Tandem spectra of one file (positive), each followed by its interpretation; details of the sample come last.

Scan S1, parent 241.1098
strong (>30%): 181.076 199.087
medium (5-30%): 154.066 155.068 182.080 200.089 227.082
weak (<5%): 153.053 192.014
Tentatively 1-methyl-9H-pyrido[3,4-b]indole-3-carbohydrazide, Cc1nc(C(=O)NN)cc2c1[nH]c1ccccc12 (C13H12N4O, [M+H]+). (p = 0.55). Retention 116 s.
Peak assignments: 199.087 C12H11N2O+ (CH2N2 lost); 181.076 C12H9N2+ (CH4N2O lost); 154.066 C11H8N+ (C2H5N3O lost)
Candidates for C13H12N4O [M+H]+, with the chance of each: 1-methyl-9H-pyrido[3,4-b]indole-3-carbohydrazide, Cc1nc(C(=O)NN)cc2c1[nH]c1ccccc12 0.55; other 0.45

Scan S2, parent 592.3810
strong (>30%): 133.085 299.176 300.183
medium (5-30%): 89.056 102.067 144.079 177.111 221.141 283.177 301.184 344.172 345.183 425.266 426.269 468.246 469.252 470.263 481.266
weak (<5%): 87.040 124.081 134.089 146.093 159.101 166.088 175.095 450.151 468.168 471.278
Ion formula probably C33H54NO8+. A better scan would help confirm this. (p = 0.62). Retention 164 s.
Peak assignments: 344.172 C16H26NO7+; 300.183 C15H26NO5+; 175.095 C8H15O4+; 166.088 C9H12NO2+; 144.079 C10H10N+

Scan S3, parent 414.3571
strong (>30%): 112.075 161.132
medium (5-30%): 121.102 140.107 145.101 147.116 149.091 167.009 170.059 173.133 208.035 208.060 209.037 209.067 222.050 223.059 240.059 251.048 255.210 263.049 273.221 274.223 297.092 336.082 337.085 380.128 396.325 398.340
Ion formula probably C24H48NO4+. Retention 177 s.

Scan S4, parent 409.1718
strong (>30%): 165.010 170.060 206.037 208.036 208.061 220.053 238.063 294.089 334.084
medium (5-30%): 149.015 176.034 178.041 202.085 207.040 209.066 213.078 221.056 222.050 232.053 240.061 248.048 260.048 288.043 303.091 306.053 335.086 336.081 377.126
Likely metal adduct ion. (p = 0.66). Retention 179 s.

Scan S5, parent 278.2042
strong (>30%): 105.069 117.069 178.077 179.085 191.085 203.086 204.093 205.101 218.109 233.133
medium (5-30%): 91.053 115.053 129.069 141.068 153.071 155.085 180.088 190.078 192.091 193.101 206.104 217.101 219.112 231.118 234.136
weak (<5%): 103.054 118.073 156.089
Reads as calcium adduct ion (CaC12H32NO3+). (p = 0.51). Retention 185 s.

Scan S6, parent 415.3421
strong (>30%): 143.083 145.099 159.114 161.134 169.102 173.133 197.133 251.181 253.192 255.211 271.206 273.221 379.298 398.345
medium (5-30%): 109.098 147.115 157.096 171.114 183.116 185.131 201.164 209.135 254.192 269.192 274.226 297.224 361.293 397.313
Ion formula probably C27H44NO2+. What was isolated is the M+1 isotope of that ion. (p = 0.50). Retention 208 s.

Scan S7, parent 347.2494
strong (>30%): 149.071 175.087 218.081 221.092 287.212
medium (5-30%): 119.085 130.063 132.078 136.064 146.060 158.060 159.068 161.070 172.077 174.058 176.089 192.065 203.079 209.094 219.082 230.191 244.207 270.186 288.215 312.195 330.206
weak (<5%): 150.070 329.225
Reads as calcium adduct ion (CaC15H37N3O3+). (p = 0.61). Retention 225 s.

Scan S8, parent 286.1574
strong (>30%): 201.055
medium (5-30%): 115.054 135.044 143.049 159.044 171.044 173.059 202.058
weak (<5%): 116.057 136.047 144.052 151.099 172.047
Ion formula probably C16H20N3O2+. (p = 0.65). Retention 248 s.
Peak assignments: 173.059 C11H9O2+; 171.044 C11H7O2+; 159.044 C10H7O2+; 143.049 C10H7O+; 135.044 C8H7O2+; 115.054 C9H7+

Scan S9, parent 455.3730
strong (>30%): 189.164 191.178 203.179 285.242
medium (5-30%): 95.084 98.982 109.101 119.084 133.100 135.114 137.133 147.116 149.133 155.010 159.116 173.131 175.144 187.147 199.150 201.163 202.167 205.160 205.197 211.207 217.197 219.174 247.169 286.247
Ion formula probably C27H51O5+. Retention 272 s.
Peak assignments: 285.242 C17H33O3+; 247.169 C16H23O2+; 219.174 C15H23O+; 217.197 C16H25+; 211.207 C14H27O+; 205.197 C15H25+; 205.160 C14H21O+; 203.179 C15H23+; 201.163 C15H21+; 199.150 C15H19+; 191.178 C14H23+; 189.164 C14H21+; 187.147 C14H19+; 173.131 C13H17+; 159.116 C12H15+; 149.133 C11H17+; 147.116 C11H15+; 137.133 C10H17+; 133.100 C10H13+; 119.084 C9H11+; 109.101 C8H13+; 95.084 C7H11+

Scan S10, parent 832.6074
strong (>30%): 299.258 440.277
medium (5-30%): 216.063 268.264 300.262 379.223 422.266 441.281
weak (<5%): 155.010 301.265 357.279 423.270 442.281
Ion formula probably C45H87NO10P+. (p = 0.55). Retention 289 s.
Peak assignments: 299.258 C18H35O3+; 268.264 C17H34NO+; 216.063 C5H15NO6P+
Candidates for C45H86NO10P [M+H]+, with the chance of each: CCCCCCCCC=CCCCCCCCCCCCCCC(=O)NC(COP(=O)(O)OCC(O)COC(=O)CCCCCCCCCCCCCC)C(=O)O 0.43; other 0.57

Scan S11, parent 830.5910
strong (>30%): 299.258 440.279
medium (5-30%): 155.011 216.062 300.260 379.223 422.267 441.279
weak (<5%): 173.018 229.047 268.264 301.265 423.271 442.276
Ion formula probably C45H85NO10P+. (p = 0.69). Retention 292 s.
Peak assignments: 299.258 C18H35O3+; 268.264 C17H34NO+; 216.062 C5H15NO6P+
Candidates for C45H84NO10P [M+H]+, with the chance of each: CCCCCC=CCC=CCCCCCCCCCCCCCC(=O)NC(COP(=O)(O)OCC(O)COC(=O)CCCCCCCCCCCCCC)C(=O)O 0.30; other 0.70

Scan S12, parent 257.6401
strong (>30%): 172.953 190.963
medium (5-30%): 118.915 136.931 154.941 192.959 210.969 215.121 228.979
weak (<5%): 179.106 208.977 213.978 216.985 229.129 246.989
Likely inorganic or metal-containing ion. (p = 0.80). Retention 300 s.

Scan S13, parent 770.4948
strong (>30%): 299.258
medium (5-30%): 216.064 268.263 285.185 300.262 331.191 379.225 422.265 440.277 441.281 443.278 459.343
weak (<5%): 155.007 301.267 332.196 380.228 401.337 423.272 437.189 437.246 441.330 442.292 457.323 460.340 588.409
Ion formula probably C41H73NO10P+. (p = 0.63). Retention 301 s.
Peak assignments: 440.277 C20H43NO7P+; 299.258 C18H35O3+; 268.263 C17H34NO+

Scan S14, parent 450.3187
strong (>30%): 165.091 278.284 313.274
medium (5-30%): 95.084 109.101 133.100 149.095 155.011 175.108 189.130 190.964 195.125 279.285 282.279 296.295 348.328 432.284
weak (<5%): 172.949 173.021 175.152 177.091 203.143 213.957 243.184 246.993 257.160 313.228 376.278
Tentatively Glycoursodeoxycholic acid, CC(CCC(=O)NCC(=O)O)C1CCC2C3C(O)CC4CC(O)CCC4(C)C3CCC12C (C26H43NO5, [M+H]+). A better scan would help confirm this. (p = 0.60). Retention 332 s.
Peak assignments: 348.328 C23H42NO+; 313.274 C19H37O3+; 296.295 C19H38NO+; 282.279 C18H36NO+; 278.284 C19H36N+; 177.091 C11H13O2+; 165.091 C10H13O2+; 149.095 C10H13O+; 133.100 C10H13+; 109.101 C8H13+; 95.084 C7H11+
Candidates for C26H43NO5 [M+H]+, with the chance of each: Glycoursodeoxycholic acid, CC(CCC(=O)NCC(=O)O)C1CCC2C3C(O)CC4CC(O)CCC4(C)C3CCC12C 0.60; other 0.40

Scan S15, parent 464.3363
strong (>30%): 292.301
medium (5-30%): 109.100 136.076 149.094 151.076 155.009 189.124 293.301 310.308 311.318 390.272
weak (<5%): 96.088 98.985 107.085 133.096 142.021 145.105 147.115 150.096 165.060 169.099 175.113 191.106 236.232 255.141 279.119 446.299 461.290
Ion formula probably C27H46NO5+. The call may need more than this one scan. (p = 0.57). Retention 375 s.
Peak assignments: 310.308 C20H40NO+; 292.301 C20H38N+; 151.076 C9H11O2+; 149.094 C10H13O+; 136.076 C8H10NO+; 109.100 C8H13+

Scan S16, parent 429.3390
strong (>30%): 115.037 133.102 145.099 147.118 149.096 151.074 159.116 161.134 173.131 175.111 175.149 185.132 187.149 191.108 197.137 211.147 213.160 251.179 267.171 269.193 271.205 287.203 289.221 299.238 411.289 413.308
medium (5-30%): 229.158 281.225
Ion formula probably C28H45O3+. A better scan would help confirm this. (p = 0.78). Retention 405 s.
Peak assignments: 413.308 C27H41O3+ (CH4 lost); 299.238 C21H31O+; 287.203 C19H27O2+; 281.225 C21H29+; 271.205 C19H27O+; 269.193 C19H25O+; 229.158 C16H21O+; 211.147 C16H19+; 191.108 C12H15O2+; 187.149 C14H19+; 185.132 C14H17+; 175.149 C13H19+; 175.111 C12H15O+; 173.131 C13H17+; 161.134 C12H17+; 159.116 C12H15+; 151.074 C9H11O2+; 149.096 C10H13O+; 147.118 C11H15+; 133.102 C10H13+; 115.037 C5H7O3+

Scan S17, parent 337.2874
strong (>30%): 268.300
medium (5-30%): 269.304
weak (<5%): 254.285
Ion formula probably C23H38Na+. Another ion of the same compound would help confirm this. Some main peaks are unassigned, so the spectrum may be mixed. Retention 435 s.

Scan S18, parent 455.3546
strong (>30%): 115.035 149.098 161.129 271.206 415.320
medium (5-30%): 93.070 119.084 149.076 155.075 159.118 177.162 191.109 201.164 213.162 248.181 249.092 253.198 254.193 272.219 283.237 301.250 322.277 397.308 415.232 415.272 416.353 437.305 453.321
Ion formula probably C30H47O3+. A better scan would help confirm this. Retention 435 s.

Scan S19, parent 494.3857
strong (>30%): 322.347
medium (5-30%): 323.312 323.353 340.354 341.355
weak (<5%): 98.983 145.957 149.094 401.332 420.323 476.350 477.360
Ion formula probably C29H52NO5+. Another ion of the same compound would help confirm this. (p = 0.74). Retention 527 s.
Peak assignments: 340.354 C22H46NO+; 322.347 C22H44N+

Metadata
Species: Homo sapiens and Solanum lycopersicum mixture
Instrument: maXis
Preparation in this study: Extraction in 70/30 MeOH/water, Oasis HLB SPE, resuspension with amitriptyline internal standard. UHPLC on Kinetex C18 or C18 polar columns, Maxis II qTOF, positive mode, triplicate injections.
Extract: 70/30 methanol/water, SPE Oasis HLB
Material: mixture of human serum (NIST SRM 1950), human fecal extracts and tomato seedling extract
Serum percent: 0
Project: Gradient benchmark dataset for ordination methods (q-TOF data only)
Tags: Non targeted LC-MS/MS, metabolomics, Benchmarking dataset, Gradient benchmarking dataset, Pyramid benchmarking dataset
